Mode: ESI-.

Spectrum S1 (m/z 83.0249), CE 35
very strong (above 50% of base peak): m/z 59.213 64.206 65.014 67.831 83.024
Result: Tentative composition C3H3N2O-. This scan alone may not settle the call. Observed at 18.4 min.

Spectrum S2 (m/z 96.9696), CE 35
medium (4-15%): m/z 59.977 85.921
very strong (above 50% of base peak): m/z 60.993 [CHO3- (loss of HCl)] 78.959 [CClO2- (loss of H2O)]
Result: CH2ClO3-; most likely CH3ClO3 as [M-H]-. No structure assigned. This scan alone may not settle the call. Observed at 18.4 min.
Ranked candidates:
chloromethanetriol, OC(O)(O)Cl as [M-H]-: 28%
Carbonic acid, O=C(O)O as [M+Cl]-: 9%
not listed: 63%

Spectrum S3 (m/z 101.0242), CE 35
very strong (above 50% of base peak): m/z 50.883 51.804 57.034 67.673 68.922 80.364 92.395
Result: Composition C4H5O3-; not identified further. This scan alone may not settle the call. Much of the strong signal is not assigned to this ion. Observed at 18.4 min.

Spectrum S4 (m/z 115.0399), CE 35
very strong (above 50% of base peak): m/z 50.707 59.013 [C2H3O2- (loss of C3H4O)] 60.237 71.050 [C4H7O- (loss of CO2)]
Result: C5H7O3-; most likely C5H8O3 as [M-H]-. No structure assigned. Observed at 18.4 min.
Ranked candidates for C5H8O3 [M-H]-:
3-hydroxypent-2-enoic acid, CCC(O)=CC(=O)O: 14%
5-oxopentanoate, O=CCCCC(=O)O: 8%
not listed: 78%

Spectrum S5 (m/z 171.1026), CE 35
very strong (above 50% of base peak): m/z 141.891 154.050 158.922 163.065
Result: Tentative composition C9H15O3-. This scan alone may not settle the call. Much of the strong signal is not assigned to this ion. Observed at 18.4 min.

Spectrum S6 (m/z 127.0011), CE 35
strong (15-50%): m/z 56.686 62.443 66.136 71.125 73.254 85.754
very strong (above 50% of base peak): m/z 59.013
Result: Composition C3H4NaO4-; not identified further. This ion alone may not settle the call. Much of the strong signal is not assigned to this ion. Observed at 18.4 min.

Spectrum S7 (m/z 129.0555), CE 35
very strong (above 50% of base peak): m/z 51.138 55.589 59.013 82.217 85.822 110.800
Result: Composition C6H9O3-; not identified further. This scan alone may not settle the call. Much of the strong signal is not assigned to this ion. Observed at 18.4 min.

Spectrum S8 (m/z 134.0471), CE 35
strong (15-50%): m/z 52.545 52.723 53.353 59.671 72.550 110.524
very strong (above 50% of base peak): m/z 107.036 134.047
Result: Composition C5H4N5-; not identified further. This scan alone may not settle the call. Much of the strong signal is not assigned to this ion. Observed at 18.4 min.

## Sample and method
Organism or sample type: Vibrio cholerae
Acquired on: Thermo Fusion Orbitrap
Material: bacterial cells
Strain: N16961 background
Method: hilic neg
This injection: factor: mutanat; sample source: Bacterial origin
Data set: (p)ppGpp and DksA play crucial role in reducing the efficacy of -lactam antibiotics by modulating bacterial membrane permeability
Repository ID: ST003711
